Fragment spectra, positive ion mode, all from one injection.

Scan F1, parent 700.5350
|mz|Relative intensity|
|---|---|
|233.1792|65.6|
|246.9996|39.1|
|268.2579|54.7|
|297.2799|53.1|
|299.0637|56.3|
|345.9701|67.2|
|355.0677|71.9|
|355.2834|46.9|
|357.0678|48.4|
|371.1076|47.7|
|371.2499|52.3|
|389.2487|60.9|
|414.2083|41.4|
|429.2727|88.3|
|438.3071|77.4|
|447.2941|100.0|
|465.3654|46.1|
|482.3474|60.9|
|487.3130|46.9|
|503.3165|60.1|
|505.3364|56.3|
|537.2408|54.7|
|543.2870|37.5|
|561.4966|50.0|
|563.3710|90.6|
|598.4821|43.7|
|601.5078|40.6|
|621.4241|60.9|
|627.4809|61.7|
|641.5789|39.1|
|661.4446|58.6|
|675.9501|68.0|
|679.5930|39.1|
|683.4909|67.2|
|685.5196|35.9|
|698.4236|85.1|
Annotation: Ion formula probably C39H74NO9+. Retention 11.9 min.

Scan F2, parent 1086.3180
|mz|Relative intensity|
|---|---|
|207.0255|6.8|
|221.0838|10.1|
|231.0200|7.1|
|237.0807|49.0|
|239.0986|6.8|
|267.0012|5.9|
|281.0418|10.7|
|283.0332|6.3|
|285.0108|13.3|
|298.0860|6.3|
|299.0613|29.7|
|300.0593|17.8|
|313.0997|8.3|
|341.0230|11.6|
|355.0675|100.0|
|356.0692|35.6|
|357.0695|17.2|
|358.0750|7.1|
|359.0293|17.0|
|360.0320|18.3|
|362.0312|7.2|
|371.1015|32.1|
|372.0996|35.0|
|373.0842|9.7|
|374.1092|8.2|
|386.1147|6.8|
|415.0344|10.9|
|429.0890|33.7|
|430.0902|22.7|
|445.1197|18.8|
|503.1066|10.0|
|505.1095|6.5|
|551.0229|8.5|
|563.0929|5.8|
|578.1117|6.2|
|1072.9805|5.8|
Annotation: Likely siloxane background ion. Retention 11.9 min.

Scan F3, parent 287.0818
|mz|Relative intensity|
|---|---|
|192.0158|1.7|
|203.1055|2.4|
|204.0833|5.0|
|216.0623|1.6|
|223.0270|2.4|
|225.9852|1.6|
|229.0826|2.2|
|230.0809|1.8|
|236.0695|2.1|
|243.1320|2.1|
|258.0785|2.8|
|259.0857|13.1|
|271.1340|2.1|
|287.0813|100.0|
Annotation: Candidate ion formulas, none certain: C9H21O6P2+ (47% of fragment height). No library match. Retention 6.5 min.

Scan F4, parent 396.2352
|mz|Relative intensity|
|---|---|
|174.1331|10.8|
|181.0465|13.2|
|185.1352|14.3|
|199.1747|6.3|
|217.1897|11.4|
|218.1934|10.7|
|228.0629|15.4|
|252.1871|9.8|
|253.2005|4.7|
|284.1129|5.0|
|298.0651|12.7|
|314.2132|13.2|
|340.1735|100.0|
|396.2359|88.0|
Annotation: Neutral losses: C4H8 to 340.1735. Candidate ion formulas, none certain: C25H34NOS+ (40% of fragment height). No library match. Retention 9.5 min.

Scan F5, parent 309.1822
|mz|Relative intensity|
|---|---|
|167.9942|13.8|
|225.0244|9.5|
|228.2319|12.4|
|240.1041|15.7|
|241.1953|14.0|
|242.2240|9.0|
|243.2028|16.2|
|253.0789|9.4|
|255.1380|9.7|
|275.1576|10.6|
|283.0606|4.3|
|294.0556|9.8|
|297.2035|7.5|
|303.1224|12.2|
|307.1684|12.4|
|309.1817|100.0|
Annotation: Ion formula probably C19H26NaO2+. Another ion of the same compound would help confirm this. Retention 7.2 min.

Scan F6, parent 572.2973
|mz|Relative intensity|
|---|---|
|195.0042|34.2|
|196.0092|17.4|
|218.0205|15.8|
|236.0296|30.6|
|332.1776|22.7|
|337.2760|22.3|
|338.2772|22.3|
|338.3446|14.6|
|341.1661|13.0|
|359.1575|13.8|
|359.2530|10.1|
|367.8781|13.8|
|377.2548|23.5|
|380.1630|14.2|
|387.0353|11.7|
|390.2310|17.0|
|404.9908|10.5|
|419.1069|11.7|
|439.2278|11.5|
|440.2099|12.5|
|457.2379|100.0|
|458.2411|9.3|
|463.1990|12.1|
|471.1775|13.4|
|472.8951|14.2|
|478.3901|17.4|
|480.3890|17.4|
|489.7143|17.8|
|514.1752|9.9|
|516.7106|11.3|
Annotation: Candidate ion formulas, none certain: C28H47NO9P+ (69% of fragment height). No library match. Retention 6.5 min.

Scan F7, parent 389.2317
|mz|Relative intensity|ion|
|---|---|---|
|177.1142|10.3||
|191.1425|100.0|C13H19O+ (loss of C10H14O4)|
|191.2175|8.6||
|192.1487|37.5||
|194.8726|7.0||
|202.9767|9.8||
|224.1137|8.1||
|225.1808|7.8||
|269.1417|4.9||
|285.0976|6.0||
|290.3515|6.8||
|296.0551|11.8||
|304.1694|5.0||
|327.1101|6.5||
|335.2221|5.6|C20H31O4+ (loss of C3H2O)|
|361.2198|7.8||
|373.2227|5.9||
|373.2596|6.2||
Annotation: Ion formula probably C23H33O5+. Retention 6.0 min.
Structure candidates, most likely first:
C=CC1(C)CC(=O)C2(O)C(C)(O1)C(OC(=O)CC)C(O)C1C(C)(C)CCC(O)C12C as [M+H-2H2O]+, p=6%
C=CC1(C)CC(=O)C2(O)C(C)(O1)C(OC(C)=O)C(O)C1C(C)(C)CCC(OC)C12C as [M+H-2H2O]+, p=4%
CC(=O)C=CC1=C(C)C(OC(=O)C23CCC(C)(C(=O)O2)C3(C)C)CCC1(C)C as [M+H]+, p=3%
other, p=87%

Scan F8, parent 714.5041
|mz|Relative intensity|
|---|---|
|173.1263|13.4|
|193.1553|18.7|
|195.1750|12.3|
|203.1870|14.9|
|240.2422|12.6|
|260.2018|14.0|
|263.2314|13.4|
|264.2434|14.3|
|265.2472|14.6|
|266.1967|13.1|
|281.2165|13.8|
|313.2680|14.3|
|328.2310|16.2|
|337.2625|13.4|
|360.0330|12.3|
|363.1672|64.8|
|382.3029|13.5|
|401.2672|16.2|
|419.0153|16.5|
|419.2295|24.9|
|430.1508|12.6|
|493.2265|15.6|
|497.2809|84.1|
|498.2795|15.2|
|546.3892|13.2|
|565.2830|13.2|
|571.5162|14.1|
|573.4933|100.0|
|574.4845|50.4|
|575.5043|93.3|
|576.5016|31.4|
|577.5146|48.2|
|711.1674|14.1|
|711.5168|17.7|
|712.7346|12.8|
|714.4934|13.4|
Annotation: Ion formula probably C39H73NO8P+. Retention 10.4 min.

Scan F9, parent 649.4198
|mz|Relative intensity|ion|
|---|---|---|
|309.2847|16.6||
|310.2873|6.5||
|330.2024|8.9||
|343.2109|7.2|C18H31O6+|
|345.1697|9.5|C20H25O5+|
|347.1951|100.0|C19H27N2O4+|
|348.1996|30.0||
|350.2260|4.6||
|354.2537|4.6||
|357.1533|4.8||
|360.2062|4.4||
|361.1906|11.2|C23H25N2O2+|
|361.2312|4.1|C17H33N2O6+|
|365.3110|5.6||
|367.2054|5.7||
|381.1875|5.7||
|393.2054|4.5|C25H29O4+|
|429.3570|4.5|C25H49O5+|
|525.2779|5.2||
|581.3132|5.1||
|632.4453|4.6||
|646.3036|6.6||
|646.3534|4.5||
|647.3362|4.5||
|647.3951|4.0||
Annotation: Ion formula probably C39H57N2O6+. Retention 7.6 min.

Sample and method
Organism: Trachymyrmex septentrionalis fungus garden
MS platform: maXis
Method: C18 reversed phase, ESI, maXis Q-TOF
Material: fungus garden
Extract: dichloromethane/methanol
Study: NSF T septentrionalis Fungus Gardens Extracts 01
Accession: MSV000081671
